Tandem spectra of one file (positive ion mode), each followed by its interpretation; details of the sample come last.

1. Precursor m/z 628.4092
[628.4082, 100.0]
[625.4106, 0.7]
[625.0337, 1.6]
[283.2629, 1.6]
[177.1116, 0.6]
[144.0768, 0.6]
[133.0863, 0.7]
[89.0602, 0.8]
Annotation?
[M+NH4]+ of C30H58O10S; a weak lead is CCCCCCCCC=CCCCCCCCCOCCOCCOCCOCCOCCOC(=O)CS(=O)(=O)O or something close to it. It comes off at 8.9 min.
Structure candidates for C30H58O10S [M+NH4]+, most likely first: CCCCCCCCC=CCCCCCCCCOCCOCCOCCOCCOCCOC(=O)CS(=O)(=O)O 0.60 | something else 0.40
Annotated peaks: 628.4082 C30H62NO10S+ (precursor) | 283.2629 C18H35O2+ | 177.1116 C8H17O4+ | 133.0863 C6H13O3+ | 89.0602 C4H9O2+

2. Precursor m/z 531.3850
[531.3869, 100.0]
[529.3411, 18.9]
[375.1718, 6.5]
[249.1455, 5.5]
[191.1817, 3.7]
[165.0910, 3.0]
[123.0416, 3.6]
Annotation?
Tentative composition C27H56NaO8+. This ion alone may not settle the call. It comes off at 8.3 min.

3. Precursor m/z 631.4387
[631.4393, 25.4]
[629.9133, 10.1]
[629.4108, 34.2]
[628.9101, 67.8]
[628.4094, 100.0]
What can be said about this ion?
Tentative composition C32H64NaO10+. Much of the strong signal is not assigned to this ion. It comes off at 8.9 min.

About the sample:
Source: Homo sapiens
Instrument: maXis
Preparation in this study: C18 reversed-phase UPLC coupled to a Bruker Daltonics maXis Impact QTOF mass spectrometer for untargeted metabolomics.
Method: C18 RP-UPLC, Bruker maXis Impact
Title: ONR Fecal match - ONR Plasma match
